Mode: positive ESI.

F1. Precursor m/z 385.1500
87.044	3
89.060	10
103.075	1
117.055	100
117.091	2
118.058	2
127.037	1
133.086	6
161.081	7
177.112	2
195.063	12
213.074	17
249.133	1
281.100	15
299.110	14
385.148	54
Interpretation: [M+Na]+ of C16H26O9; best candidate, uncertain: CC(O)CC(=O)OC(C)CC(=O)OC(C)CC(=O)OC(C)CC(=O)O. Confidence 0.55. Retention 371 s.
Peak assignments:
89.060 = C4H9O2+
117.055 = C5H9O3+
133.086 = C6H13O3+
161.081 = C7H13O4+
195.063 = C8H12NaO4+
213.074 = C8H14NaO5+
281.100 = C12H18NaO6+
299.110 = C12H20NaO7+ loss of C4H6O2
385.148 = precursor
Candidates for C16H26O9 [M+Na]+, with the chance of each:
55% CC(O)CC(=O)OC(C)CC(=O)OC(C)CC(=O)OC(C)CC(=O)O
45% something else

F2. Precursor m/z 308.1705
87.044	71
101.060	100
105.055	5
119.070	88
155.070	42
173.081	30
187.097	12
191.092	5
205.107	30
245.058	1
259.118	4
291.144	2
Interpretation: [M+NH4]+ of C13H22O7; best candidate, uncertain: COC(=O)CC(C)OC(=O)CC(C)OC(=O)CC(C)O. Confidence 0.51. Retention 371 s.
Peak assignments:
87.044 = C4H7O2+
101.060 = C5H9O2+
105.055 = C4H9O3+
119.070 = C5H11O3+
155.070 = C8H11O3+
173.081 = C8H13O4+
187.097 = C9H15O4+
191.092 = C8H15O5+
205.107 = C9H17O5+
Candidates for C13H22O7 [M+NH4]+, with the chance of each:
51% COC(=O)CC(C)OC(=O)CC(C)OC(=O)CC(C)O
49% something else

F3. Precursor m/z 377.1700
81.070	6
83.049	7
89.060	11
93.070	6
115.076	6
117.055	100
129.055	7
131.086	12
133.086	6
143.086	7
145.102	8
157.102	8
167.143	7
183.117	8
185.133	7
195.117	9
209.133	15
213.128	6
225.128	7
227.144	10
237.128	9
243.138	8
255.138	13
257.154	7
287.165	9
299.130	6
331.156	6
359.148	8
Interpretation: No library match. No formula scored well. Fragments with one fitting formula: 167.143 C11H19O+, 157.102 C12H13+, 145.102 C11H13+, 143.086 C11H11+, 133.086 C6H13O3+, 131.086 C10H11+, 129.055 C6H9O3+, 117.055 C5H9O3+, 115.076 C6H11O2+, 93.070 C7H9+, 89.060 C4H9O2+, 83.049 C5H7O+, 81.070 C6H9+. Retention 372 s.

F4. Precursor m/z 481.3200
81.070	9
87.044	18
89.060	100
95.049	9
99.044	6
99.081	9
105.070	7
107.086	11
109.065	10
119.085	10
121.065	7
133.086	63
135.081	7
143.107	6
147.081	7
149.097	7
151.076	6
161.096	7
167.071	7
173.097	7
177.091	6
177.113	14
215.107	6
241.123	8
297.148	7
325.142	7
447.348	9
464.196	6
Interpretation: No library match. Ranked ion formulas (unconfirmed): C24H49O7S+ 0.13. Fragments with one fitting formula: 149.097 C10H13O+, 143.107 C8H15O2+, 135.081 C9H11O+, 133.086 C6H13O3+, 121.065 C8H9O+, 119.085 C9H11+, 109.065 C7H9O+, 107.086 C8H11+, 105.070 C8H9+, 99.081 C6H11O+, 99.044 C5H7O2+, 95.049 C6H7O+, 89.060 C4H9O2+, 87.044 C4H7O2+, 81.070 C6H9+. Commonly read as 133.086 (polyethylene glycol unit), 89.060 (polyethylene glycol unit), though other structures fit. Retention 372 s.

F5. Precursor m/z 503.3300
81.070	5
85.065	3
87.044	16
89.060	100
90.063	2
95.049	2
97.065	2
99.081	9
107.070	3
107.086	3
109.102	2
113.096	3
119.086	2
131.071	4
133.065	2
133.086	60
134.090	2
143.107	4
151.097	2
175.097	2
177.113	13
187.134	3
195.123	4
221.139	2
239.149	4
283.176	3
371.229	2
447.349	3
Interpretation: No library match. No formula scored well. Fragments with one fitting formula: 133.086 C6H13O3+, 99.081 C6H11O+, 89.060 C4H9O2+, 87.044 C4H7O2+, 81.070 C6H9+. Commonly read as 133.086 (polyethylene glycol unit), 89.060 (polyethylene glycol unit), though other structures fit. Retention 376 s.

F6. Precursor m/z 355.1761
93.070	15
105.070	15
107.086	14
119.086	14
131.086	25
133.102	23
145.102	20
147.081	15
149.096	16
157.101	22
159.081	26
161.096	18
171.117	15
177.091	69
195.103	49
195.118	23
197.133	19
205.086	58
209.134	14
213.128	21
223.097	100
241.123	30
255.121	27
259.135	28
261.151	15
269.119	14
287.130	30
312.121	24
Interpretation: Tentative composition C18H27O7+. Confidence 0.72. Retention 380 s.
Peak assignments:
93.070 = C7H9+
105.070 = C8H9+
107.086 = C8H11+
119.086 = C9H11+
131.086 = C10H11+
133.102 = C10H13+
145.102 = C11H13+
147.081 = C10H11O+
149.096 = C10H13O+
157.101 = C12H13+
159.081 = C11H11O+
161.096 = C11H13O+
171.117 = C13H15+
177.091 = C11H13O2+
195.103 = C11H15O3+
197.133 = C15H17+
205.086 = C12H13O3+
209.134 = C16H17+
213.128 = C15H17O+
223.097 = C12H15O4+
241.123 = C16H17O2+
312.121 = C15H20O7+•

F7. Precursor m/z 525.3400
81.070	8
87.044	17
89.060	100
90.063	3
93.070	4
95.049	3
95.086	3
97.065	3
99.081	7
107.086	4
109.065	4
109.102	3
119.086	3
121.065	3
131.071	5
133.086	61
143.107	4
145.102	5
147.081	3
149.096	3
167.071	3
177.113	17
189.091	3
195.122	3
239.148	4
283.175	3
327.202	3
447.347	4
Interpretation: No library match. Ranked ion formulas (unconfirmed): C27H50NaO8+ 0.22; C24H49N2O10+ 0.15. Fragments with one fitting formula: 133.086 C6H13O3+, 99.081 C6H11O+, 89.060 C4H9O2+, 87.044 C4H7O2+, 81.070 C6H9+. Commonly read as 133.086 (polyethylene glycol unit), 89.060 (polyethylene glycol unit), though other structures fit. Retention 380 s.

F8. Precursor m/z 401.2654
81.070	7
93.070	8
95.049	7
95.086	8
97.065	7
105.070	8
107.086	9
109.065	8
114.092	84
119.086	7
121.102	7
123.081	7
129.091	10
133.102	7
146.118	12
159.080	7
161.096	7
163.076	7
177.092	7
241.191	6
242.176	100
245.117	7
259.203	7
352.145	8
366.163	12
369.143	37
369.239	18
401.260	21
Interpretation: Ion C20H37N2O6+, likely [M+H]+ of C20H36N2O6; structure open. A better scan would help confirm this. Confidence 0.89. Retention 381 s.
Peak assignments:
81.070 = C6H9+
93.070 = C7H9+
95.049 = C6H7O+
95.086 = C7H11+
97.065 = C6H9O+
105.070 = C8H9+
107.086 = C8H11+
109.065 = C7H9O+
114.092 = C6H12NO+
119.086 = C9H11+
121.102 = C9H13+
123.081 = C8H11O+
129.091 = C7H13O2+
133.102 = C10H13+
146.118 = C7H16NO2+
159.080 = C11H11O+
161.096 = C11H13O+
163.076 = C10H11O2+
177.092 = C11H13O2+
241.191 = C13H25N2O2+
242.176 = C13H24NO3+
259.203 = C13H27N2O3+
369.239 = C19H33N2O5+ loss of CH4O

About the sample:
Source given for the study: environmental samples
Mass spectrometer: Q Exactive
Preparation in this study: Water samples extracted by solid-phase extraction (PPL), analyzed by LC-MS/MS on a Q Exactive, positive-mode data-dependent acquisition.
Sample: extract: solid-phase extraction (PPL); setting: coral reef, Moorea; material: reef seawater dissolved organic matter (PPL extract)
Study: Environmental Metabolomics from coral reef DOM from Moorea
